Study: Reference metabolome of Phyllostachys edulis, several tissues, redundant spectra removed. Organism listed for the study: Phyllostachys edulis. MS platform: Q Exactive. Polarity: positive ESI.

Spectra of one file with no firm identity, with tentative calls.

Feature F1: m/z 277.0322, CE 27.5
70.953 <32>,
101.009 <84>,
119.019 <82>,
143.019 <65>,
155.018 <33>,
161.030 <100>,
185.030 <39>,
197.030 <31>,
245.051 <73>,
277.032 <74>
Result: Unknown.

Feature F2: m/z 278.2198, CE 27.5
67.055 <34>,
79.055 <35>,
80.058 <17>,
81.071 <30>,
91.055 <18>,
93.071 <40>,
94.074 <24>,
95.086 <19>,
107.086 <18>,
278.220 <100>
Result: No confident match or formula.

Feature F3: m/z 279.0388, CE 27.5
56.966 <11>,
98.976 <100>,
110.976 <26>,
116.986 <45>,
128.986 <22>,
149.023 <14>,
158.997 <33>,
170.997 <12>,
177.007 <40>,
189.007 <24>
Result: Reads as calcium adduct ion (CaC8H15O8+).

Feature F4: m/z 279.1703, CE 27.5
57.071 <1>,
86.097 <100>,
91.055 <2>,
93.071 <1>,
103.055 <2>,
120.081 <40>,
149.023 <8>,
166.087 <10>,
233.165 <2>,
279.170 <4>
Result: [M+H]+ of C15H22N2O3; a weak lead is H-Leu-Phe-OH, CC(C)CC(N)C(=O)NC(Cc1ccccc1)C(=O)O or something close to it. Class: Carboxylic acids and derivatives.
Candidates for C15H22N2O3 [M+H]+, with the chance of each: H-Leu-Phe-OH, CC(C)CC(N)C(=O)NC(Cc1ccccc1)C(=O)O 0.53; H-Ile-Phe, CCC(C)C(N)C(=O)NC(Cc1ccccc1)C(=O)O 0.06; something else 0.41
Assigned peaks: 279.170 = C15H23N2O3+ (precursor); 166.087 = C9H12NO2+ loss of C6H11NO; 149.023 = C8H5O3+ loss of C7H18N2; 120.081 = C8H10N+ loss of C7H13NO3; 86.097 = C5H12N+ loss of C10H11NO3

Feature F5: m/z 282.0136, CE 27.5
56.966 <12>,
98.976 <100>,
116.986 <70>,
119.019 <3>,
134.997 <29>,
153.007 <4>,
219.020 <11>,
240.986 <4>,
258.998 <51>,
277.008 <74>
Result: Reads as calcium adduct ion (CaC6H12NO9+).

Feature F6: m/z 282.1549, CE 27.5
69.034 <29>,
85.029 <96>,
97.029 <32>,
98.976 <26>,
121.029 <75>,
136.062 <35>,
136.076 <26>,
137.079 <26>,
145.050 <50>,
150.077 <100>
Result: The ion is C11H24NO7+.
Assigned peaks: 145.050 = C6H9O4+ loss of C5H15NO3; 121.029 = C7H5O2+ loss of C4H19NO5; 97.029 = C5H5O2+ loss of C6H19NO5; 85.029 = C4H5O2+ loss of C7H19NO5; 69.034 = C4H5O+

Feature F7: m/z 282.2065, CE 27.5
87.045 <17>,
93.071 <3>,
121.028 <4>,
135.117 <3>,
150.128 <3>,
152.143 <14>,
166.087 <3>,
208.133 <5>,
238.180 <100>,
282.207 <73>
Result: Best ion formula, uncertain: C16H28NO3+.
Assigned peaks: 282.207 = C16H28NO3+ (precursor); 238.180 = C14H24NO2+ loss of C2H4O; 208.133 = C12H18NO2+ loss of C4H10O; 152.143 = C10H18N+ loss of C6H10O3; 121.028 = C7H5O2+ loss of C9H23NO; 87.045 = C4H7O2+ loss of C12H21NO

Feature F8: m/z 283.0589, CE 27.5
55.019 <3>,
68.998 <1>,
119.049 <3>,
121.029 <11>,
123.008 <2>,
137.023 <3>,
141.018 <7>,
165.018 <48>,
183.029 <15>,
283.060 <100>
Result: Best ion formula, uncertain: C16H11O5+.
Assigned peaks: 283.060 = C16H11O5+ (precursor); 183.029 = C8H7O5+ loss of C8H4; 165.018 = C8H5O4+ loss of C8H6O; 141.018 = C6H5O4+ loss of C10H6O; 137.023 = C7H5O3+ loss of C9H6O2; 121.029 = C7H5O2+ loss of C9H6O3; 119.049 = C8H7O+ loss of C8H4O4; 55.019 = C3H3O+

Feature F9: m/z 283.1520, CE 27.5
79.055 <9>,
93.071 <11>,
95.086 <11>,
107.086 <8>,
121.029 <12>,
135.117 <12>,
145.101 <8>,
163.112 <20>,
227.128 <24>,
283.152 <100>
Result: Ranked ion formulas (unconfirmed): C13H24NaO5+ 0.14. Small ions: 145.101 C11H13+, 107.086 C8H11+, 95.086 C7H11+.

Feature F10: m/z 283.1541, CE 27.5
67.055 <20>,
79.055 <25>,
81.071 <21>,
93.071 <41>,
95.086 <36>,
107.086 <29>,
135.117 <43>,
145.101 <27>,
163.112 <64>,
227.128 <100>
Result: Likely formula C15H22O5 ([M+H]+, ion C15H23O5+).
Assigned peaks: 227.128 = C12H19O4+ loss of C3H4O; 163.112 = C11H15O+ loss of C4H8O4; 145.101 = C11H13+ loss of C4H10O5; 135.117 = C10H15+ loss of C5H8O5; 107.086 = C8H11+ loss of C7H12O5; 95.086 = C7H11+ loss of C8H12O5; 93.071 = C7H9+ loss of C8H14O5; 81.071 = C6H9+; 79.055 = C6H7+; 67.055 = C5H7+

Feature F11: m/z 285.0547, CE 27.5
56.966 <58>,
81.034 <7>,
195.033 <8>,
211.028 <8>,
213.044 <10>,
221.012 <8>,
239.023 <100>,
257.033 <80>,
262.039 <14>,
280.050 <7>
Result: Reads as calcium adduct ion (CaC13H13N2O3+).

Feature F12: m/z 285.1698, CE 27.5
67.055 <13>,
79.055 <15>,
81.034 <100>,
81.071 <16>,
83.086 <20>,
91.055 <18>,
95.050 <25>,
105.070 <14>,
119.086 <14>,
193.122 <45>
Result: Likely formula C15H24O5 ([M+H]+, ion C15H25O5+). Class: Fatty Acyls.
Candidates for C15H24O5 [M+H]+, with the chance of each: O=C(CCCCCCCc1ccco1)OCC(O)CO (in silico) 0.11; CCC=CCC1C(=O)CCC1CC(=O)OCC(O)CO 0.10; something else 0.79
Assigned peaks: 193.122 = C12H17O2+ loss of C3H8O3; 119.086 = C9H11+ loss of C6H14O5; 105.070 = C8H9+ loss of C7H16O5; 95.050 = C6H7O+ loss of C9H18O4; 91.055 = C7H7+ loss of C8H18O5; 83.086 = C6H11+; 81.071 = C6H9+; 81.034 = C5H5O+; 79.055 = C6H7+; 67.055 = C5H7+

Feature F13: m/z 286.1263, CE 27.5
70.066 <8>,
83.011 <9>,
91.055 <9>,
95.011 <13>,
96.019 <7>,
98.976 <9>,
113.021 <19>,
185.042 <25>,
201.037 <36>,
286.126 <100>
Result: Small ions: 91.055 C7H7+. Often a marker: 91.055 (benzyl or tropylium); isomers are possible.

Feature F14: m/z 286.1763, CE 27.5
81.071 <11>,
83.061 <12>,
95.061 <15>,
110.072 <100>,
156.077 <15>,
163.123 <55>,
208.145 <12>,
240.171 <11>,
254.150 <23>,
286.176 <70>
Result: Likely formula C13H23N3O4 ([M+H]+, ion C13H24N3O4+).
Assigned peaks: 286.176 = C13H24N3O4+ (precursor); 254.150 = C12H20N3O3+ loss of CH4O; 240.171 = C12H22N3O2+ loss of CH2O2; 208.145 = C11H18N3O+ loss of C2H6O3; 163.123 = C10H15N2+ loss of C3H9NO4; 156.077 = C6H10N3O2+ loss of C7H14O2; 110.072 = C5H8N3+ loss of C8H16O4; 95.061 = C5H7N2+ loss of C8H17NO4; 83.061 = C4H7N2+; 81.071 = C6H9+

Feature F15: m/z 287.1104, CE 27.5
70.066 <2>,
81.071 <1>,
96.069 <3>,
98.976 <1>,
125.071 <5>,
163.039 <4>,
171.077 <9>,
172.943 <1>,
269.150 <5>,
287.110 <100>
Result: Small ions: 171.077 C7H11N2O3+, 125.071 C6H9N2O+.

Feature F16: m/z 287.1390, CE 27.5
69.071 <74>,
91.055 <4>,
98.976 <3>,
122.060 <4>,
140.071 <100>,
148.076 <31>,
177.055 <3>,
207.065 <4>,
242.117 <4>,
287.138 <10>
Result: Likely formula C16H18N2O3 ([M+H]+, ion C16H19N2O3+).
Assigned peaks: 287.138 = C16H19N2O3+ (precursor); 148.076 = C9H10NO+ loss of C7H9NO2; 140.071 = C7H10NO2+ loss of C9H9NO; 69.071 = C5H9+

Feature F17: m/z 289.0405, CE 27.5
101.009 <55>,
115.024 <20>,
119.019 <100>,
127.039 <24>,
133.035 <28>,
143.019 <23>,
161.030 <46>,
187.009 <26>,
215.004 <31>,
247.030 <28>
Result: Precursor loses C2H2O to 247.030.

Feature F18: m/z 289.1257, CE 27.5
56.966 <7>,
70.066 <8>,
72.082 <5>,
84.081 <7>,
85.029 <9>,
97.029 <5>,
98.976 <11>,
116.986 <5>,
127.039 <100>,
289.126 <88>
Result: Small ions: 97.029 C5H5O2+, 84.081 C5H10N+.

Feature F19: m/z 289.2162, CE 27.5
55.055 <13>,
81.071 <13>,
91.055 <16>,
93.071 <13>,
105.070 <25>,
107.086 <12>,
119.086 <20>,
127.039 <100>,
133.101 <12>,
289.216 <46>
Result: The ion is C19H29O2+.
Assigned peaks: 289.216 = C19H29O2+ (precursor); 133.101 = C10H13+ loss of C9H16O2; 119.086 = C9H11+ loss of C10H18O2; 107.086 = C8H11+ loss of C11H18O2; 105.070 = C8H9+ loss of C11H20O2; 93.071 = C7H9+ loss of C12H20O2; 91.055 = C7H7+ loss of C12H22O2; 81.071 = C6H9+; 55.055 = C4H7+

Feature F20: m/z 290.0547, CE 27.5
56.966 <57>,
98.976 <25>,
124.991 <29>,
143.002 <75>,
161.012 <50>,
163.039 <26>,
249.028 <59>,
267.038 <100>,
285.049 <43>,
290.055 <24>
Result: Reads as calcium adduct ion (CaC9H16NO7+).

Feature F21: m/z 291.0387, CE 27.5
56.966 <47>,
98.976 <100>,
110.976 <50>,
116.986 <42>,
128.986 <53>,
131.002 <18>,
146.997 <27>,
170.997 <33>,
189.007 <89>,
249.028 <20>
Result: Reads as calcium adduct ion (CaC9H15O8+).

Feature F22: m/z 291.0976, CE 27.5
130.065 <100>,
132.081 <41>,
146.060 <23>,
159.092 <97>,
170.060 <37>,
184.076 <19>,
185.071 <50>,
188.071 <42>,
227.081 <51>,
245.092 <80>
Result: Tentatively Malonyltryptophan, O=C(O)CC(=O)NC(Cc1c[nH]c2ccccc12)C(=O)O (C14H14N2O5, [M+H]+).
Candidates for C14H14N2O5 [M+H]+, with the chance of each: Malonyltryptophan, O=C(O)CC(=O)NC(Cc1c[nH]c2ccccc12)C(=O)O 0.67; something else 0.33
Assigned peaks: 245.092 = C13H13N2O3+ loss of CH2O2; 227.081 = C13H11N2O2+ loss of CH2O2 + H2O; 188.071 = C11H10NO2+ loss of C3H5NO3; 185.071 = C11H9N2O+ loss of C3H6O4; 184.076 = C12H10NO+ loss of C2H5NO4; 170.060 = C11H8NO+ loss of C3H7NO4; 159.092 = C10H11N2+ loss of C4H4O5; 146.060 = C9H8NO+ loss of C5H7NO4; 132.081 = C9H10N+ loss of C5H5NO5; 130.065 = C9H8N+ loss of C5H7NO5

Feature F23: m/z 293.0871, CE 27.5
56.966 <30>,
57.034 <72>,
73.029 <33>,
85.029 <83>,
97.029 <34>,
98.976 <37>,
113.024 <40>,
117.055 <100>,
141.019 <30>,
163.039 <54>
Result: Precursor loses C6H8O6 to 117.055, C6H12O6 to 113.024. Small ions: 141.019 C6H5O4+, 117.055 C5H9O3+, 113.024 C5H5O3+, 97.029 C5H5O2+.

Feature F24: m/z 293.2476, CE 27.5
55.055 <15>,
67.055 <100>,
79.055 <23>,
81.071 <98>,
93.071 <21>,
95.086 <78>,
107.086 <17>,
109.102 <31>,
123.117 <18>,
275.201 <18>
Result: Tentatively the lipid FA 18:3 methyl ester (C19H32O2, [M+H]+).
Assigned peaks: 123.117 = C9H15+ loss of C10H18O2; 109.102 = C8H13+ loss of C11H20O2; 107.086 = C8H11+ loss of C11H22O2; 95.086 = C7H11+ loss of C12H22O2; 93.071 = C7H9+; 81.071 = C6H9+; 79.055 = C6H7+; 67.055 = C5H7+; 55.055 = C4H7+

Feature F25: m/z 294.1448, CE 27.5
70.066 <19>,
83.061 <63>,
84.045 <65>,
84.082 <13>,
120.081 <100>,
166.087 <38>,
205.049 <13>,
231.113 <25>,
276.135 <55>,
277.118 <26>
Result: [M+H]+ of C14H19N3O4; a weak lead is Gln-Phe, NC(=O)CCC(N)C(=O)NC(Cc1ccccc1)C(=O)O or something close to it. Class: Carboxylic acids and derivatives.
Candidates for C14H19N3O4 [M+H]+, with the chance of each: Gln-Phe, NC(=O)CCC(N)C(=O)NC(Cc1ccccc1)C(=O)O 0.67; something else 0.33
Assigned peaks: 277.118 = C14H17N2O4+ loss of NH3; 276.135 = C14H18N3O3+ loss of H2O; 231.113 = C13H15N2O2+ loss of CH5NO2; 205.049 = C11H9O4+ loss of C3H11N3; 166.087 = C9H12NO2+ loss of C5H8N2O2; 120.081 = C8H10N+ loss of C6H10N2O4; 84.082 = C5H10N+; 84.045 = C4H6NO+; 83.061 = C4H7N2+; 70.066 = C4H8N+

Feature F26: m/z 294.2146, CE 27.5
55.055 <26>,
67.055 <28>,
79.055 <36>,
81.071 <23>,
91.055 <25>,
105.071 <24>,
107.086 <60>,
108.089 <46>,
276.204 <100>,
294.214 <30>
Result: Precursor loses H2O to 276.204.

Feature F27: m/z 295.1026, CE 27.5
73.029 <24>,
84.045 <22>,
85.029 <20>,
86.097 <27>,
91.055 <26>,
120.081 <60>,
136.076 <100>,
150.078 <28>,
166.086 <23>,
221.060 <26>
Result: Small ions: 150.078 C6H8N5+, 136.076 C8H10NO+, 91.055 C7H7+, 86.097 C5H12N+, 85.029 C4H5O2+. Often a marker: 136.076 (tyrosine immonium), 91.055 (benzyl or tropylium), 86.097 (leucine or isoleucine immonium); isomers are possible.

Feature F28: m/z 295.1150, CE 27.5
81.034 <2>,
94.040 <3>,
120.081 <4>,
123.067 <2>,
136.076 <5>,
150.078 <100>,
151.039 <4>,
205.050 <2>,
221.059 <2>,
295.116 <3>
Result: Best ion formula, uncertain: C11H15N6O4+.
Candidates for C11H14N6O4 [M+H]+, with the chance of each: CNc1ncnc2c1ncn2C1OC(C(=O)O)C(N)C1O 0.17; CC(O)C(NC(=O)N(C)c1ncnc2nc[nH]c12)C(=O)O 0.04; something else 0.79
Assigned peaks: 295.116 = C11H15N6O4+ (precursor); 150.078 = C6H8N5+ loss of C5H7NO4; 136.076 = C8H10NO+ loss of C3H5N5O3

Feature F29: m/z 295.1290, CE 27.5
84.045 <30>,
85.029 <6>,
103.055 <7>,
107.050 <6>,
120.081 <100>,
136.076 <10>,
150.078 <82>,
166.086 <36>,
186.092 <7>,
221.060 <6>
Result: Likely Glutamylphenylalanine, NC(CCC(=O)NC(Cc1ccccc1)C(=O)O)C(=O)O (C14H18N2O5, [M+H]+).
Candidates for C14H18N2O5 [M+H]+, with the chance of each: Glutamylphenylalanine, NC(CCC(=O)NC(Cc1ccccc1)C(=O)O)C(=O)O 0.75; something else 0.25
Assigned peaks: 186.092 = C12H12NO+ loss of C2H7NO4; 166.086 = C9H12NO2+ loss of C5H7NO3; 136.076 = C8H10NO+ loss of C6H9NO4; 120.081 = C8H10N+ phenylalanine immonium; 107.050 = C7H7O+ loss of C7H12N2O4; 103.055 = C8H7+ loss of C6H12N2O5; 85.029 = C4H5O2+; 84.045 = C4H6NO+

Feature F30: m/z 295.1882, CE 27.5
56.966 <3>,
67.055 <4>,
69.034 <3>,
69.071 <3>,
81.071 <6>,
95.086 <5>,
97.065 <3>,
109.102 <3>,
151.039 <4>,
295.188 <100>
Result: Small ions: 109.102 C8H13+, 97.065 C6H9O+, 95.086 C7H11+.

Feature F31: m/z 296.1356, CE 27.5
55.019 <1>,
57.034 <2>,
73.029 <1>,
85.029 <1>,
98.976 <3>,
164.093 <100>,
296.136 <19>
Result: [M+H]+ of C12H17N5O4; a weak lead is n6-ethyladenosine, CCNc1ncnc2c1ncn2C1OC(CO)C(O)C1O or something close to it.
Candidates for C12H17N5O4 [M+H]+, with the chance of each: N6,N6-Dimethyladenosine, CN(C)c1ncnc2c1ncn2C1OC(CO)C(O)C1O 0.30; n6-ethyladenosine, CCNc1ncnc2c1ncn2C1OC(CO)C(O)C1O 0.03; something else 0.67
Assigned peaks: 296.136 = C12H18N5O4+ (precursor); 164.093 = C7H10N5+ loss of C5H8O4

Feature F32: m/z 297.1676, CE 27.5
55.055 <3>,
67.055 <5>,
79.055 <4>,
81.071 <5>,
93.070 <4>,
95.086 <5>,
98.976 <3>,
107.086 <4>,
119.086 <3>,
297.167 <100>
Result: Small ions: 119.086 C9H11+, 107.086 C8H11+, 93.070 C7H9+, 79.055 C6H7+.

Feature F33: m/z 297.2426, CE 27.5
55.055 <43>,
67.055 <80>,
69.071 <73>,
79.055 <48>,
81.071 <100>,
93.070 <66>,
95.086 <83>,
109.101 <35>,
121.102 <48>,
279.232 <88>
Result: Tentatively the lipid FA 18:1;O2 (C18H34O4, [M+H-H2O]+).
Assigned peaks: 279.232 = C18H31O2+ loss of H2O; 121.102 = C9H13+ loss of C9H20O3; 109.101 = C8H13+ loss of C10H20O3; 95.086 = C7H11+; 93.070 = C7H9+; 81.071 = C6H9+; 79.055 = C6H7+; 69.071 = C5H9+; 67.055 = C5H7+; 55.055 = C4H7+

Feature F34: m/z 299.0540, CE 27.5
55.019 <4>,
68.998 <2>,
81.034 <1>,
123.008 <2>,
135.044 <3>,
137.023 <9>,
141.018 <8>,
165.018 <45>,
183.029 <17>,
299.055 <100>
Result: Best ion formula, uncertain: C16H11O6+.
Assigned peaks: 299.055 = C16H11O6+ (precursor); 183.029 = C8H7O5+ loss of C8H4O; 165.018 = C8H5O4+ loss of C8H6O2; 141.018 = C6H5O4+ loss of C10H6O2; 137.023 = C7H5O3+ loss of C9H6O3; 135.044 = C8H7O2+ loss of C8H4O4; 55.019 = C3H3O+
